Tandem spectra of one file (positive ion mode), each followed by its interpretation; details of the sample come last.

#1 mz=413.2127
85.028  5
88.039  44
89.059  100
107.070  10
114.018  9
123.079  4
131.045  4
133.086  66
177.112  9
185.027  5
Best ion formula, uncertain: C16H33N2O10+. Retention 5.4 min.
Ranked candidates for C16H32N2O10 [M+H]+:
- NC(=O)NC(=O)OCCOCCOCCOCCOCCOCCOCCO (in silico) 0.16
- other 0.84
Peak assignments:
- 85.028 C4H5O2+
- 88.039 C3H6NO2+
- 89.059 C4H9O2+
- 107.070 C4H11O3+
- 114.018 C4H4NO3+
- 131.045 C4H7N2O3+
- 133.086 C6H13O3+
- 177.112 C8H17O4+

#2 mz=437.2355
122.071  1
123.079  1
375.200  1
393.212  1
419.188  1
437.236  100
Best ion formula, uncertain: C18H38NaO10+. A better scan would help confirm this. Retention 5.5 min.
Peak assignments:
- 123.079 C8H11O+
- 437.236 C18H38NaO10+ (precursor)

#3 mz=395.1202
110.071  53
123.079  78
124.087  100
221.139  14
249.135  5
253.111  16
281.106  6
By mass alone: 124.087 C6H10N3+, 110.071 C5H8N3+. Candidate ion formulas, none certain: C17H23N4O3S2+ 0.42. Retention 5.5 min.

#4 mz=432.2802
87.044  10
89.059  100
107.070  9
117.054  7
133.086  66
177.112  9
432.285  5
[M+NH4]+ of C18H38O10, probably Nonaethylene glycol, OCCOCCOCCOCCOCCOCCOCCOCCOCCO. Likely class: Organooxygen compounds. Retention 5.5 min.
Ranked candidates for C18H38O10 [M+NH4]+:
- Nonaethylene glycol, OCCOCCOCCOCCOCCOCCOCCOCCOCCO 0.85
- other 0.15
Peak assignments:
- 87.044 C4H7O2+
- 89.059 C4H9O2+ (piece *CCOCCO)
- 107.070 C4H11O3+ (piece *OCCOCCO)
- 117.054 C5H9O3+
- 133.086 C6H13O3+ (piece *CCOCCOCCO)
- 177.112 C8H17O4+ (piece *CCOCCOCCOCCO)
- 432.285 C18H42NO10+ (precursor)

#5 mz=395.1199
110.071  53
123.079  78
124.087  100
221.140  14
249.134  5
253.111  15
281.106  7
Candidate ion formulas, none certain: C16H19N4O8+ 0.67. Top candidate: [M+H]+ of C16H18N4O8. Assuming C16H19N4O8+: peaks explained: 249.134 C12H17N4O2+, 124.087 C6H10N3+, 110.071 C5H8N3+. Retention 5.5 min.

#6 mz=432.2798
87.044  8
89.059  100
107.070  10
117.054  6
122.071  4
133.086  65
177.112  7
[M+NH4]+ of C18H38O10, probably Nonaethylene glycol, OCCOCCOCCOCCOCCOCCOCCOCCOCCO. Likely class: Organooxygen compounds. Retention 5.5 min.
Ranked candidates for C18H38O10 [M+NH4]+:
- Nonaethylene glycol, OCCOCCOCCOCCOCCOCCOCCOCCOCCO 0.85
- other 0.15
Peak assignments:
- 87.044 C4H7O2+
- 89.059 C4H9O2+ (piece *CCOCCO)
- 107.070 C4H11O3+ (piece *OCCOCCO)
- 117.054 C5H9O3+
- 133.086 C6H13O3+ (piece *CCOCCOCCO)
- 177.112 C8H17O4+ (piece *CCOCCOCCOCCO)

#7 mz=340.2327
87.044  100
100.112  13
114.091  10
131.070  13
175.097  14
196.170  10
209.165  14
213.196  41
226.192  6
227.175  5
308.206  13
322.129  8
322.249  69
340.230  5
Best ion formula, uncertain: C15H34NO7+. This spectrum alone may not be enough to confirm it. Retention 5.6 min.
Peak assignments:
- 87.044 C4H7O2+
- 131.070 C6H11O3+
- 175.097 C8H15O4+
- 196.170 C12H22NO+
- 308.206 C14H30NO6+ (loss of CH4O)
- 340.230 C15H34NO7+ (precursor)

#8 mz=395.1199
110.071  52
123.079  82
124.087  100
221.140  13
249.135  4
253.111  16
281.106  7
Candidate ion formulas, none certain: C16H19N4O8+ 0.67. Top candidate: [M+H]+ of C16H18N4O8. Assuming C16H19N4O8+: fragment formulas: 249.135 C12H17N4O2+, 124.087 C6H10N3+, 110.071 C5H8N3+. Retention 5.6 min.

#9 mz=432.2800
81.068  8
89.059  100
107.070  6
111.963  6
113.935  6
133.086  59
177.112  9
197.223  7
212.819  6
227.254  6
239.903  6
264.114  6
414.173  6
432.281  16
Best ion formula, uncertain: C18H42NO10+. A better scan would help confirm this. Retention 5.7 min.
Peak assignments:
- 89.059 C4H9O2+
- 107.070 C4H11O3+
- 133.086 C6H13O3+
- 177.112 C8H17O4+
- 432.281 C18H42NO10+ (precursor)

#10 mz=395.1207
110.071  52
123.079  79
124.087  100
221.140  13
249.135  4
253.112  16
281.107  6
Candidate ion formulas, none certain: C17H23N4O3S2+ 0.52. Top candidate: [M+H]+ of C17H22N4O3S2. Assuming C17H23N4O3S2+: assigned ions: 281.107 C12H17N4O2S+, 253.112 C11H17N4OS+, 249.135 C12H17N4O2+, 124.087 C6H10N3+, 110.071 C5H8N3+. Retention 5.8 min.

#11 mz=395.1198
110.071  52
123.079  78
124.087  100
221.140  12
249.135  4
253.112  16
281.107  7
Candidate ion formulas, none certain: C16H19N4O8+ 0.66. Top candidate: [M+H]+ of C16H18N4O8. Assuming C16H19N4O8+: peaks explained: 249.135 C12H17N4O2+, 124.087 C6H10N3+, 110.071 C5H8N3+. Retention 5.8 min.

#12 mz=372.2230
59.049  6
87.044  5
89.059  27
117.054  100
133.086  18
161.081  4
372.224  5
[M+NH4]+ of C15H30O9, probably COC(=O)COCCOCCOCCOCCOCCOCCO. Likely class: Carboxylic acids and derivatives. Retention 5.8 min.
Ranked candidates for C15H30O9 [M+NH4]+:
- COC(=O)COCCOCCOCCOCCOCCOCCO 0.73
- O=C(O)CCOCCOCCOCCOCCOCCOCCO 0.05
- other 0.22
Peak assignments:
- 59.049 C3H7O+
- 87.044 C4H7O2+
- 89.059 C4H9O2+ (piece *CCOCCO)
- 117.054 C5H9O3+
- 133.086 C6H13O3+ (piece *CCOCCOCCO)
- 161.081 C7H13O4+
- 372.224 C15H34NO9+ (precursor)

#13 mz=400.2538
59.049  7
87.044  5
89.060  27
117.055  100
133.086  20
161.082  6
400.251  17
C17H38NO9+; most likely C17H34O9 as [M+NH4]+. No structure assigned. Likely class: Carboxylic acids and derivatives. Retention 5.8 min.
Ranked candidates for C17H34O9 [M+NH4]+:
- CCOCCOCCOCCOCCOCCOCCOCC(=O)OC 0.50
- CCOC(=O)CCOCCOCCOCCOCCOCCOCCO 0.14
- other 0.36
Peak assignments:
- 59.049 C3H7O+
- 87.044 C4H7O2+
- 89.060 C4H9O2+
- 117.055 C5H9O3+
- 133.086 C6H13O3+
- 161.082 C7H13O4+
- 400.251 C17H38NO9+ (precursor)

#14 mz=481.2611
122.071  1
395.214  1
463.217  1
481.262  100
Best ion formula, uncertain: C20H42NaO11+. A better scan would help confirm this. Retention 5.9 min.

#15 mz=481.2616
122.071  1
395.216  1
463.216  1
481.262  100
Best ion formula, uncertain: C20H42NaO11+. A better scan would help confirm this. Retention 5.9 min.

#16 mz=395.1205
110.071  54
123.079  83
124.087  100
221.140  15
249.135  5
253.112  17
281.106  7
Candidate ion formulas, none certain: C17H23N4O3S2+ 0.64. Top candidate: [M+H]+ of C17H22N4O3S2. Assuming C17H23N4O3S2+: fragment formulas: 281.106 C12H17N4O2S+, 253.112 C11H17N4OS+, 249.135 C12H17N4O2+, 124.087 C6H10N3+, 110.071 C5H8N3+. Retention 5.9 min.

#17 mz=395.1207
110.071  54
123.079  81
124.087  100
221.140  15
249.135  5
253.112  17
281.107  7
Candidate ion formulas, none certain: C17H23N4O3S2+ 0.61. Top candidate: [M+H]+ of C17H22N4O3S2. Assuming C17H23N4O3S2+: fragments: 281.107 C12H17N4O2S+, 253.112 C11H17N4OS+, 249.135 C12H17N4O2+, 124.087 C6H10N3+, 110.071 C5H8N3+. Retention 5.9 min.

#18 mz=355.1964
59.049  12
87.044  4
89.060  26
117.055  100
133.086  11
Tentatively COC(=O)COCCOCCOCCOCCOCCOCCO (C15H30O9, [M+H]+). Likely class: Carboxylic acids and derivatives. Retention 5.9 min.
Ranked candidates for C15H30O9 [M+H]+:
- COC(=O)COCCOCCOCCOCCOCCOCCO 0.62
- other 0.38
Peak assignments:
- 59.049 C3H7O+
- 87.044 C4H7O2+
- 89.060 C4H9O2+
- 117.055 C5H9O3+
- 133.086 C6H13O3+

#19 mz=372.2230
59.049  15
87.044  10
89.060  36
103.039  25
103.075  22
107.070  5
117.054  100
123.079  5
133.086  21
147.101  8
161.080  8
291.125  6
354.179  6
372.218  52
[M+NH4]+ of C15H30O9, probably COC(=O)COCCOCCOCCOCCOCCOCCO. Likely class: Carboxylic acids and derivatives. Retention 6.0 min.
Ranked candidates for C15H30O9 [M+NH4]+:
- COC(=O)COCCOCCOCCOCCOCCOCCO 0.70
- O=C(O)CCOCCOCCOCCOCCOCCOCCO 0.05
- other 0.25
Peak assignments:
- 59.049 C3H7O+
- 87.044 C4H7O2+
- 89.060 C4H9O2+ (piece *CCOCCO)
- 103.039 C4H7O3+
- 103.075 C5H11O2+
- 107.070 C4H11O3+
- 117.054 C5H9O3+
- 133.086 C6H13O3+ (piece *CCOCCOCCO)
- 147.101 C7H15O3+
- 161.080 C7H13O4+

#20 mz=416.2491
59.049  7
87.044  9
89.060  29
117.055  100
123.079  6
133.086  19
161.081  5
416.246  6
[M+NH4]+ of C17H34O10, probably COC(=O)COCCOCCOCCOCCOCCOCCOCCO. Likely class: Carboxylic acids and derivatives. Retention 6.0 min.
Ranked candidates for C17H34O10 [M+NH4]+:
- COC(=O)COCCOCCOCCOCCOCCOCCOCCO 0.70
- O=C(O)CCOCCOCCOCCOCCOCCOCCOCCO 0.04
- other 0.26
Peak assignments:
- 59.049 C3H7O+
- 87.044 C4H7O2+
- 89.060 C4H9O2+ (piece *CCOCCO)
- 117.055 C5H9O3+
- 133.086 C6H13O3+ (piece *CCOCCOCCO)
- 161.081 C7H13O4+
- 416.246 C17H38NO10+ (precursor)

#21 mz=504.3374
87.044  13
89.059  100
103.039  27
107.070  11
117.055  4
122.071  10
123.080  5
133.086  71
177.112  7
C22H50NO11+; most likely C22H46O11 as [M+NH4]+. No structure assigned. Likely class: Organooxygen compounds. Retention 6.0 min.
Ranked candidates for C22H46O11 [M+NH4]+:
- CCOCCOCCOCCOCCOCCOCCOCCOCCOCCOCCO 0.10
- OCCOCCOCCOCCOCCCCOCCOCCOCCOCCOCCO 0.07
- other 0.83
Peak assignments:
- 87.044 C4H7O2+
- 89.059 C4H9O2+
- 103.039 C4H7O3+
- 107.070 C4H11O3+
- 117.055 C5H9O3+
- 123.080 C8H11O+
- 133.086 C6H13O3+
- 177.112 C8H17O4+

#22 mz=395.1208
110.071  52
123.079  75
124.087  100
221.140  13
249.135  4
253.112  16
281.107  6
By mass alone: 124.087 C6H10N3+, 110.071 C5H8N3+. Candidate ion formulas, none certain: C17H23N4O3S2+ 0.46. Retention 6.1 min.

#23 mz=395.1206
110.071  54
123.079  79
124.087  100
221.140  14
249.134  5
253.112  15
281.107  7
Candidate ion formulas, none certain: C17H23N4O3S2+ 0.56. Top candidate: [M+H]+ of C17H22N4O3S2. Assuming C17H23N4O3S2+: peaks explained: 281.107 C12H17N4O2S+, 253.112 C11H17N4OS+, 249.134 C12H17N4O2+, 124.087 C6H10N3+, 110.071 C5H8N3+. Retention 6.1 min.

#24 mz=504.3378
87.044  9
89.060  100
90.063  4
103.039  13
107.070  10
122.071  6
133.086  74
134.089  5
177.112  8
C22H50NO11+; most likely C22H46O11 as [M+NH4]+. No structure assigned. Likely class: Organooxygen compounds. Retention 6.1 min.
Ranked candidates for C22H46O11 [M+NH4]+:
- CCOCCOCCOCCOCCOCCOCCOCCOCCOCCOCCO 0.10
- OCCOCCOCCOCCOCCCCOCCOCCOCCOCCOCCO 0.07
- other 0.83
Peak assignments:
- 87.044 C4H7O2+
- 89.060 C4H9O2+
- 103.039 C4H7O3+
- 107.070 C4H11O3+
- 133.086 C6H13O3+
- 177.112 C8H17O4+

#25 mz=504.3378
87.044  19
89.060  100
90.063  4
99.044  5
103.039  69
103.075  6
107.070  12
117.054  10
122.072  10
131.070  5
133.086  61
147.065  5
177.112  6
C22H50NO11+; most likely C22H46O11 as [M+NH4]+. No structure assigned. Likely class: Organooxygen compounds. Retention 6.1 min.
Ranked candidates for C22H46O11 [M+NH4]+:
- CCOCCOCCOCCOCCOCCOCCOCCOCCOCCOCCO 0.30
- other 0.70
Peak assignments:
- 87.044 C4H7O2+
- 89.060 C4H9O2+
- 99.044 C5H7O2+
- 103.039 C4H7O3+
- 103.075 C5H11O2+
- 107.070 C4H11O3+
- 117.054 C5H9O3+
- 122.072 C8H10O+•
- 131.070 C6H11O3+
- 133.086 C6H13O3+
- 147.065 C6H11O4+
- 177.112 C8H17O4+

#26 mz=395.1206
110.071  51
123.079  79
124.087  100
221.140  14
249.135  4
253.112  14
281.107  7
Candidate ion formulas, none certain: C17H23N4O3S2+ 0.54. Top candidate: [M+H]+ of C17H22N4O3S2. Assuming C17H23N4O3S2+: assigned ions: 281.107 C12H17N4O2S+, 253.112 C11H17N4OS+, 249.135 C12H17N4O2+, 124.087 C6H10N3+, 110.071 C5H8N3+. Retention 6.2 min.

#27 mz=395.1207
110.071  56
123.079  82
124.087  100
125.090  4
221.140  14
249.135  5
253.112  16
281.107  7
By mass alone: 124.087 C6H10N3+, 110.071 C5H8N3+. Candidate ion formulas, none certain: C17H23N4O3S2+ 0.42. Retention 6.2 min.

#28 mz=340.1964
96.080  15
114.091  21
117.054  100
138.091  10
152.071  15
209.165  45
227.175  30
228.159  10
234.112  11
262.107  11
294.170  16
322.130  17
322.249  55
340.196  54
By mass alone: 138.091 C8H12NO+, 117.054 C5H9O3+, 114.091 C6H12NO+, 96.080 C6H10N+. Retention 6.3 min.

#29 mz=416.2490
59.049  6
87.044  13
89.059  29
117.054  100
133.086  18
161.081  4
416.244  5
[M+NH4]+ of C17H34O10, probably COC(=O)COCCOCCOCCOCCOCCOCCOCCO. Likely class: Carboxylic acids and derivatives. Retention 6.3 min.
Ranked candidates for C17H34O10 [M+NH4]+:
- COC(=O)COCCOCCOCCOCCOCCOCCOCCO 0.70
- O=C(O)CCOCCOCCOCCOCCOCCOCCOCCO 0.04
- other 0.26
Peak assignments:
- 59.049 C3H7O+
- 87.044 C4H7O2+
- 89.059 C4H9O2+ (piece *CCOCCO)
- 117.054 C5H9O3+
- 133.086 C6H13O3+ (piece *CCOCCOCCO)
- 161.081 C7H13O4+
- 416.244 C17H38NO10+ (precursor)

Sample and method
Source given for the study: environmental samples
Instrument: Q Exactive
Preparation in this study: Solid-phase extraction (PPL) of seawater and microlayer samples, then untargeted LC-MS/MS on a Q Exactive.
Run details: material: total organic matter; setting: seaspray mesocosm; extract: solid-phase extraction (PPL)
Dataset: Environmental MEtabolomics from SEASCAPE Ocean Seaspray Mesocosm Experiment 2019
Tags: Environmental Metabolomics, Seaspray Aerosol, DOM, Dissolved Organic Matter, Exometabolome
